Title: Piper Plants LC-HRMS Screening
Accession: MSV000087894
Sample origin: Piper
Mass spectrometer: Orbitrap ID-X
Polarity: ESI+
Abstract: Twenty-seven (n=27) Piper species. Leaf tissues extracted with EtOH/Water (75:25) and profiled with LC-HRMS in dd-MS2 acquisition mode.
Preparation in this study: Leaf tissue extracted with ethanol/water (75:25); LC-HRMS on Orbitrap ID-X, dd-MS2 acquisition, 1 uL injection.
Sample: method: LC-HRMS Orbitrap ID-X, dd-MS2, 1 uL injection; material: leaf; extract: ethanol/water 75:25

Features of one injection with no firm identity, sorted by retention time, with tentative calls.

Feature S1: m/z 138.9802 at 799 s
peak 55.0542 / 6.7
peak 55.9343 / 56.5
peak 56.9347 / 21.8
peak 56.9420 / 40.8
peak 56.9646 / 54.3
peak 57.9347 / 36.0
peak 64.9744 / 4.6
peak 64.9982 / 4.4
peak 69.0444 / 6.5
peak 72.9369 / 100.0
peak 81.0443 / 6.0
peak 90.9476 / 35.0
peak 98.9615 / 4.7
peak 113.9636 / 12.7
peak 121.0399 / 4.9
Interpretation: Likely inorganic or metal-containing ion. Estimated probability 0.80.

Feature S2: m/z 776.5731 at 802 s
peak 87.0440 / 17.1 = C4H7O2+
peak 89.0594 / 100.0 = C4H9O2+
peak 106.0857 / 3.2
peak 133.0858 / 64.3 = C6H13O3+
peak 177.1112 / 9.2 = C8H17O4+
peak 179.8914 / 5.5
peak 207.9994 / 5.0
peak 248.2662 / 4.7
peak 633.1262 / 5.1
peak 676.4175 / 6.6
Interpretation: Tentative composition C38H82NO14+. Likely class: Organooxygen compounds. Estimated probability 0.50.
Ranked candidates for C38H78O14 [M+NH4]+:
  42% CCCCCCCCCCCCOCCOCCOCCOCCOCCOCCOCCOCCOCCOCCOCCOCCOCCO
  58% not listed

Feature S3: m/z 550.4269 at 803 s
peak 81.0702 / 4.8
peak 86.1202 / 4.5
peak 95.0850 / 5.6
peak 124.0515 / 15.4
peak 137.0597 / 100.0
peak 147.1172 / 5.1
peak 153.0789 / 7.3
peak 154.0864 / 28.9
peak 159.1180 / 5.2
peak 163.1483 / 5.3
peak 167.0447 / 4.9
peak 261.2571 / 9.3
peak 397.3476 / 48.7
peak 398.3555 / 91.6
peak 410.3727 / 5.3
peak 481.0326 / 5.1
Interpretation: Fragments with one fitting formula: 163.1483 C12H19+, 154.0864 C8H12NO2+, 137.0597 C8H9O2+, 95.0850 C7H11+. No formula scored well. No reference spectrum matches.

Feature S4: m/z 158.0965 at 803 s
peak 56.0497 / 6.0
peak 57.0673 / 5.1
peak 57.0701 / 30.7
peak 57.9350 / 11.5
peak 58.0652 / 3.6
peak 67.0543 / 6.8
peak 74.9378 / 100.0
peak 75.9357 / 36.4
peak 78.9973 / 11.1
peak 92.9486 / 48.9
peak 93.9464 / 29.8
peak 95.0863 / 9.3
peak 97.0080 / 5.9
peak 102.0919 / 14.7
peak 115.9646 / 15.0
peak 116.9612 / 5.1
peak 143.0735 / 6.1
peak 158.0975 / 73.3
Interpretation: Tentative composition C11H12N+. This ion alone may not settle the call. Much of the strong signal is not assigned to this ion.

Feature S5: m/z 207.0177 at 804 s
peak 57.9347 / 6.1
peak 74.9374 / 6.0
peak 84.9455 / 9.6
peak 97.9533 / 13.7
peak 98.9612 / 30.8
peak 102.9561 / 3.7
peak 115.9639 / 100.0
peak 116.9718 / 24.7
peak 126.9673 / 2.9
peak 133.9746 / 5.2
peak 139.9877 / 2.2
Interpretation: Likely inorganic or metal-containing ion. Estimated probability 0.80.

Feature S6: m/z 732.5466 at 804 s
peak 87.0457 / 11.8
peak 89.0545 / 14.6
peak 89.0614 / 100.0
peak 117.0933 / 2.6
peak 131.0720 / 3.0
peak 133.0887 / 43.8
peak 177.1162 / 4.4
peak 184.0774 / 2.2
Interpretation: Composition C36H78NO13+; not identified further. A better scan would help confirm this. Much of the strong signal is not assigned to this ion.

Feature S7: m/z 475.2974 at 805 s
peak 251.0469 / 77.0 = C12H12O4P+
peak 251.0768 / 2.7
peak 307.1099 / 100.0 = C16H20O4P+ (C12H24 lost)
peak 307.1507 / 3.7
peak 363.1721 / 48.3 = C20H28O4P+ (C8H16 lost)
Interpretation: C28H44O4P+; most likely C28H43O4P as [M+H]+. No structure assigned. Likely class: Organic phosphoric acids and derivatives. Estimated probability 0.87.
Ranked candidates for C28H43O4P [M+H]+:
  30% bis(2,4-ditert-butylphenyl) hydrogen phosphate, CC(C)(C)c1ccc(OP(=O)(O)Oc2ccc(C(C)(C)C)cc2C(C)(C)C)c(C(C)(C)C)c1
  7% bis(2,6-ditert-butylphenyl) hydrogen phosphate, CC(C)(C)c1cccc(C(C)(C)C)c1OP(=O)(O)Oc1c(C(C)(C)C)cccc1C(C)(C)C
  4% CC(C)(C)CC(C)(C)c1ccc(OP(=O)(O)Oc2ccc(C(C)(C)CC(C)(C)C)cc2)cc1
  3% bis(3,5-ditert-butylphenyl) hydrogen phosphate, CC(C)(C)c1cc(OP(=O)(O)Oc2cc(C(C)(C)C)cc(C(C)(C)C)c2)cc(C(C)(C)C)c1
  56% not listed

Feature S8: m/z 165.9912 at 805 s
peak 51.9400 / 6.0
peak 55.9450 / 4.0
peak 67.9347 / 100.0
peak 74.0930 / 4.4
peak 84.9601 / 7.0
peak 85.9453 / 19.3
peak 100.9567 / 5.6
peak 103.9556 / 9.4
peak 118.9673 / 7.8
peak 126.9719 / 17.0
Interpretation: Likely inorganic or metal-containing ion. Estimated probability 0.80.

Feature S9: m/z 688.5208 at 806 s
peak 87.0438 / 11.1 = C4H7O2+
peak 89.0595 / 100.0 = C4H9O2+
peak 131.0704 / 2.9
peak 133.0859 / 49.2 = C6H13O3+
peak 177.1125 / 5.8 = C8H17O4+
Interpretation: C34H74NO12+; most likely C34H70O12 as [M+NH4]+. No structure assigned. Estimated probability 0.88.
Ranked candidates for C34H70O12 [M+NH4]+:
  32% CCCCCCCCCCCCOCCOCCOCCOCCOCCOCCOCCOCCOCCOCCOCCO
  4% CCCCCCCCCCC(C)OCCOCCOCCOCCOCCOCCOCCOCCOCCOCCOCCO (in silico)
  64% not listed

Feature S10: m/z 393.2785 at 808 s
peak 67.0540 / 24.4 = C5H7+
peak 69.0696 / 18.8 = C5H9+
peak 79.0540 / 32.2 = C6H7+
peak 81.0696 / 66.8 = C6H9+
peak 91.0540 / 33.2 = C7H7+
peak 93.0696 / 93.8 = C7H9+
peak 95.0489 / 61.5 = C6H7O+
peak 95.0853 / 64.7 = C7H11+
peak 105.0696 / 84.7 = C8H9+
peak 107.0853 / 65.2 = C8H11+
peak 109.0646 / 19.1 = C7H9O+
peak 109.1010 / 32.1 = C8H13+
peak 119.0854 / 100.0 = C9H11+
peak 121.0647 / 24.0 = C8H9O+
peak 121.1010 / 50.9 = C9H13+
peak 131.0855 / 49.6 = C10H11+
peak 133.1011 / 69.2 = C10H13+
peak 135.1167 / 21.8 = C10H15+
peak 143.0855 / 42.9 = C11H11+
peak 145.1012 / 98.5 = C11H13+
peak 147.1168 / 31.5 = C11H15+
peak 157.1011 / 70.4 = C12H13+
peak 159.1169 / 66.4 = C12H15+
peak 161.0962 / 24.3 = C11H13O+
peak 169.1013 / 26.5 = C13H13+
peak 171.1170 / 36.9 = C13H15+
peak 173.1327 / 31.9 = C13H17+
peak 183.1169 / 24.8 = C14H15+
Interpretation: C27H37O2+; most likely C27H36O2 as [M+H]+. No structure assigned. Likely class: Prenol lipids. Estimated probability 0.75.
Ranked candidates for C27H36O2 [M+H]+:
  27% 3-hydroxy-10'-apo-alpha-carotenal, CC(C=CC=O)=CC=CC=C(C)C=CC=C(C)C=CC1C(C)=CC(O)CC1(C)C
  73% not listed

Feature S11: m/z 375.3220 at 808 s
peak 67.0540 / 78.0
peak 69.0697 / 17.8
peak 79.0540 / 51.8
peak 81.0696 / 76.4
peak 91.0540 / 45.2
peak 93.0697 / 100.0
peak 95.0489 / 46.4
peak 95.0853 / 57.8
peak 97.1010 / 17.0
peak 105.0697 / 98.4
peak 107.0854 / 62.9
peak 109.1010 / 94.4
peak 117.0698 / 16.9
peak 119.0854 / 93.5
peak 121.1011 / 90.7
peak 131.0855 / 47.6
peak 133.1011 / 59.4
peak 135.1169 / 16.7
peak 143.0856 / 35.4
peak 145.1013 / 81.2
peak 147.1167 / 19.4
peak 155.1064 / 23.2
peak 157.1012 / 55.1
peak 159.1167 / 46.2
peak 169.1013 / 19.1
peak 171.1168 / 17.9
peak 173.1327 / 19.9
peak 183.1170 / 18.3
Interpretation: Fragments with one fitting formula: 173.1327 C13H17+, 171.1168 C13H15+, 169.1013 C13H13+, 159.1167 C12H15+, 157.1012 C12H13+, 155.1064 C9H15O2+, 147.1167 C11H15+, 145.1013 C11H13+, 143.0856 C11H11+, 135.1169 C10H15+, 133.1011 C10H13+, 131.0855 C10H11+, 121.1011 C9H13+, 119.0854 C9H11+, 117.0698 C9H9+, 109.1010 C8H13+, 107.0854 C8H11+, 105.0697 C8H9+, 97.1010 C7H13+, 95.0853 C7H11+, 95.0489 C6H7O+, 93.0697 C7H9+, 91.0540 C7H7+, 81.0696 C6H9+, 79.0540 C6H7+, 69.0697 C5H9+, 67.0540 C5H7+. Commonly read as 91.0540 (benzyl or tropylium), though other structures fit. No formula scored well. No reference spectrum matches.

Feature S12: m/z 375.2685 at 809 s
peak 67.0540 / 76.8 = C5H7+
peak 69.0697 / 15.7 = C5H9+
peak 79.0540 / 52.9 = C6H7+
peak 81.0696 / 67.1 = C6H9+
peak 83.0852 / 15.7 = C6H11+
peak 91.0540 / 35.7 = C7H7+
peak 93.0696 / 85.0 = C7H9+
peak 95.0489 / 38.7 = C6H7O+
peak 95.0853 / 54.7 = C7H11+
peak 97.1010 / 19.9 = C7H13+
peak 105.0696 / 75.8 = C8H9+
peak 107.0853 / 66.8 = C8H11+
peak 109.1010 / 100.0 = C8H13+
peak 119.0854 / 77.3 = C9H11+
peak 121.0647 / 17.3 = C8H9O+
peak 121.1010 / 73.8 = C9H13+
peak 131.0855 / 43.4 = C10H11+
peak 133.1011 / 44.4 = C10H13+
peak 142.0777 / 14.2 = C11H10+•
peak 143.0856 / 27.2 = C11H11+
peak 145.1011 / 62.7 = C11H13+
peak 147.1168 / 24.6 = C11H15+
peak 155.1065 / 28.9
peak 157.1011 / 42.7 = C12H13+
peak 159.1168 / 31.2 = C12H15+
peak 169.1016 / 13.5 = C13H13+
peak 171.1167 / 19.8 = C13H15+
peak 173.1330 / 14.5 = C13H17+
Interpretation: Tentative composition C27H35O+. This ion alone may not settle the call. Estimated probability 0.88.

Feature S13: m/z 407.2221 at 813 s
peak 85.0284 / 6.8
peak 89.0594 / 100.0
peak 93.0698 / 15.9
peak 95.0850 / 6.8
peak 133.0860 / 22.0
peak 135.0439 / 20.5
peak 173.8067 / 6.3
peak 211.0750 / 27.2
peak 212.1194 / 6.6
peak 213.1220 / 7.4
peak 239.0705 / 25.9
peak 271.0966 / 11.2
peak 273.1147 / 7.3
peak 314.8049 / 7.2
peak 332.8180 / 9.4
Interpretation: Fragments with one fitting formula: 133.0860 C6H13O3+, 95.0850 C7H11+, 93.0698 C7H9+, 89.0594 C4H9O2+, 85.0284 C4H5O2+. Commonly read as 133.0860 (polyethylene glycol unit), 89.0594 (polyethylene glycol unit), though other structures fit. No formula scored well. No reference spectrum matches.

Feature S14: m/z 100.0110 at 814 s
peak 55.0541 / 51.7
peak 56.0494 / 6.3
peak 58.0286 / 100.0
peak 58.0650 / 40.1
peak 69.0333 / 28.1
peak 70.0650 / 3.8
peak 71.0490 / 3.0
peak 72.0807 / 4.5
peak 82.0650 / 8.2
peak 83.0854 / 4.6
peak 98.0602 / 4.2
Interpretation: No formula scored well. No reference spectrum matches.

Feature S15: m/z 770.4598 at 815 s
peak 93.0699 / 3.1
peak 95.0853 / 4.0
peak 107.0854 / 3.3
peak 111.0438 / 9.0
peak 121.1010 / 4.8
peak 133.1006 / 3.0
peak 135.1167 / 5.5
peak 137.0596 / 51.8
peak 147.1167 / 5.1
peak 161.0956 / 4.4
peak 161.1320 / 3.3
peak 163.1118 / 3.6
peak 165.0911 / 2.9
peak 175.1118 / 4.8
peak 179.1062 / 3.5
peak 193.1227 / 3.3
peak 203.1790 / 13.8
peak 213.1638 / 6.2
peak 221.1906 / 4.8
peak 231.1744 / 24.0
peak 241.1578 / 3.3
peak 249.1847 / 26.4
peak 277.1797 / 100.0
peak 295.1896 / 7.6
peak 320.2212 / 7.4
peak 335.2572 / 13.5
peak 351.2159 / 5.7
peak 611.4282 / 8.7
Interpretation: Fragments with one fitting formula: 147.1167 C11H15+, 137.0596 C8H9O2+, 135.1167 C10H15+, 111.0438 C6H7O2+. No formula scored well. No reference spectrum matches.

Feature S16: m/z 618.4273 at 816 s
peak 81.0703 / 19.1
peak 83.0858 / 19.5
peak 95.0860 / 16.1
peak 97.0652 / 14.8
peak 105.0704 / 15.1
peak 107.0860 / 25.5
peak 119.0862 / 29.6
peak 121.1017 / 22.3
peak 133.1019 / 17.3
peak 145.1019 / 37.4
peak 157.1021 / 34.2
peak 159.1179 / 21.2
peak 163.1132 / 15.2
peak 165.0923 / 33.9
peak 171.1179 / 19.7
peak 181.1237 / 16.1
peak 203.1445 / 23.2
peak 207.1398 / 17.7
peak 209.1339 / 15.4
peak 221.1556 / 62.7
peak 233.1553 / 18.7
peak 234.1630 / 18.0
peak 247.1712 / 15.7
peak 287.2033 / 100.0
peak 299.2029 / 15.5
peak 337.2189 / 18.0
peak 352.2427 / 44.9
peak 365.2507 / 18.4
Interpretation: Fragments with one fitting formula: 97.0652 C6H9O+, 95.0860 C7H11+, 83.0858 C6H11+, 81.0703 C6H9+. No formula scored well. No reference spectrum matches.

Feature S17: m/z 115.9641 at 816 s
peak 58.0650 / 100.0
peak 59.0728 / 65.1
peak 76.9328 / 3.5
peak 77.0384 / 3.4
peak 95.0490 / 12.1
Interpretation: No formula scored well. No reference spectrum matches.

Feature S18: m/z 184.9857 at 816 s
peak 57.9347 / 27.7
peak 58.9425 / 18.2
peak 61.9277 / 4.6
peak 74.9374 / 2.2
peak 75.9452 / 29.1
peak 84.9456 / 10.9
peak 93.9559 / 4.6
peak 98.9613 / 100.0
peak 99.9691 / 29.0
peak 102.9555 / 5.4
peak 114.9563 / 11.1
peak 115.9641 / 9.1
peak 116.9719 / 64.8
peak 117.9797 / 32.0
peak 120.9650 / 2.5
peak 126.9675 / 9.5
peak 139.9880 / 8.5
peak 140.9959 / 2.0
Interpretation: Likely inorganic or metal-containing ion. Estimated probability 0.80.

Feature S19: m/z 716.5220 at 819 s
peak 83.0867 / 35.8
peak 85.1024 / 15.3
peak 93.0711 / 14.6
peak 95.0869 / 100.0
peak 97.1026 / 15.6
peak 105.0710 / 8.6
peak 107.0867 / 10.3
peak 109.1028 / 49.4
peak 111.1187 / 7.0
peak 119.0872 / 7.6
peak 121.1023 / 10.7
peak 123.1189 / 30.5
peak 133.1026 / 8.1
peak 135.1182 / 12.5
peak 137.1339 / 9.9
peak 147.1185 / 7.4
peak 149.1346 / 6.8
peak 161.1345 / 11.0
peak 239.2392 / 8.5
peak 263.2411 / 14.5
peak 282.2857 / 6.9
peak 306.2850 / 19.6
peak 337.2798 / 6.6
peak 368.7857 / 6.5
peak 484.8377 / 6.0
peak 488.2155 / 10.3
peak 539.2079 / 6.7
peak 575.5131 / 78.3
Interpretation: Composition C39H75NO8P+; not identified further.
